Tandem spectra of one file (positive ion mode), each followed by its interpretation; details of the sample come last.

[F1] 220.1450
Tall [over 50%] | 220.1448 [C12H18N3O+ (precursor)]
Medium [15 to 50%] | 59.0609 [C2H7N2+ (loss of C10H11NO)]; 121.0765 [C7H9N2+ (loss of C5H9NO)]; 136.0876 [C7H10N3+ (loss of C5H8O)]; 137.1081 [C8H13N2+ (loss of C4H5NO)]; 161.1077 [C10H13N2+ (loss of C2H5NO)]; 162.1029 [C9H12N3+ (loss of C3H6O)]; 163.0867 [C9H11N2O+ (loss of C3H7N)]; 178.0980 [C9H12N3O+ (loss of C3H6)]; 178.1095; 178.1346 [C10H16N3+ (loss of C2H2O)]; 179.0937; 179.1185 [C10H15N2O+ (loss of C2H3N)]; 179.1297; 180.1137 [C9H14N3O+ (loss of C3H4)]; 202.0987
Short [up to 15%] | 109.0764 [C6H9N2+ (loss of C6H9NO)]; 124.0875 [C6H10N3+ (loss of C6H8O)]; 137.0715 [C7H9N2O+ (loss of C5H9N)]; 139.0871 [C7H11N2O+ (loss of C5H7N)]; 150.1032 [C8H12N3+ (loss of C4H6O)]; 162.0664 [C8H8N3O+ (loss of C4H10)]; 163.0983; 176.1187 [C10H14N3+ (loss of C2H4O)]; 177.1139; 203.0934; 203.1189 [C12H15N2O+ (loss of NH3)]; 204.1141 [C11H14N3O+ (loss of CH4)]
Call: Best ion formula, uncertain: C12H18N3O+. Retention 448 s.

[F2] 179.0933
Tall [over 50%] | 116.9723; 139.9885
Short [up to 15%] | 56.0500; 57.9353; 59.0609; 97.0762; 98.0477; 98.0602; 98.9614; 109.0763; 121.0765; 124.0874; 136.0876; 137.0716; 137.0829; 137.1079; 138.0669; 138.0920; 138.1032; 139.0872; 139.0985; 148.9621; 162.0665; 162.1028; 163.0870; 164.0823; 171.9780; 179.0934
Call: Best ion formula, uncertain: C8H11N4O+. The call may need more than this one scan. Much of the strong signal is not assigned to this ion. Retention 453 s.

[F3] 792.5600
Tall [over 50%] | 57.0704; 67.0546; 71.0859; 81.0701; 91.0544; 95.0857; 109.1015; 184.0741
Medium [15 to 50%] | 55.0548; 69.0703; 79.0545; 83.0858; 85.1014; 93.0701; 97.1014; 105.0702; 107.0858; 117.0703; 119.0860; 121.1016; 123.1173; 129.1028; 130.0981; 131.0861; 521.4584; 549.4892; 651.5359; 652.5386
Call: Small ions: 131.0861 C10H11+, 130.0981 C5H12N3O+, 129.1028 C6H13N2O+, 123.1173 C9H15+, 121.1016 C9H13+, 119.0860 C9H11+, 117.0703 C9H9+, 109.1015 C8H13+, 107.0858 C8H11+, 105.0702 C8H9+, 97.1014 C7H13+, 95.0857 C7H11+, 93.0701 C7H9+, 91.0544 C7H7+, 85.1014 C6H13+, 83.0858 C6H11+, 81.0701 C6H9+, 79.0545 C6H7+, 71.0859 C5H11+, 69.0703 C5H9+, 67.0546 C5H7+, 57.0704 C4H9+, 55.0548 C4H7+. Commonly read as 91.0544 (benzyl or tropylium), though other structures fit. Retention 456 s.

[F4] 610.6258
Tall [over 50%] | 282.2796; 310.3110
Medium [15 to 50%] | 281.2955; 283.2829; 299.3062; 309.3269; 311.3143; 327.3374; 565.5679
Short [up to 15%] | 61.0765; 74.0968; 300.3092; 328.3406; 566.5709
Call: Losses from the precursor: C2H7N to 565.5679. Formula candidates: C38H80N3O2+ 0.83. Top candidate: [M+H]+ of C38H79N3O2. Under C38H80N3O2+: assigned ions: 565.5679 C36H73N2O2+, 327.3374 C20H43N2O+, 310.3110 C20H40NO+, 309.3269 C20H41N2+, 299.3062 C18H39N2O+, 282.2796 C18H36NO+, 281.2955 C18H37N2+, 74.0968 C4H12N+. Retention 458 s.

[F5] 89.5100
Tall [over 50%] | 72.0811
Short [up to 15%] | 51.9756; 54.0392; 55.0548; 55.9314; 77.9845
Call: Unassigned. Retention 464 s.

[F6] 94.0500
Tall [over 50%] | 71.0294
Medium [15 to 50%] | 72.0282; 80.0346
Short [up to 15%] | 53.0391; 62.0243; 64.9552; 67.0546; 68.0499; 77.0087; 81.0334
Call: Unknown. Retention 516 s.

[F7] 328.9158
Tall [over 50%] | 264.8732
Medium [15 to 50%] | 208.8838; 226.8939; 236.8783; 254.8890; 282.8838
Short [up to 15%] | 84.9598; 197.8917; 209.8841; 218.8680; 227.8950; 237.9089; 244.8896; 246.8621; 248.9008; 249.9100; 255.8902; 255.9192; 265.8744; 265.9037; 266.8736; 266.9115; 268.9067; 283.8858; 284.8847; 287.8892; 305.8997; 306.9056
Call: Reads as inorganic or metal-containing ion. Retention 540 s.

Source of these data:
Organism or sample type: Mus musculus
Acquired on: Q Exactive
Study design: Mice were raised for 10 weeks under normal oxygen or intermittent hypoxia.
Sample metadata: material: aorta
Project: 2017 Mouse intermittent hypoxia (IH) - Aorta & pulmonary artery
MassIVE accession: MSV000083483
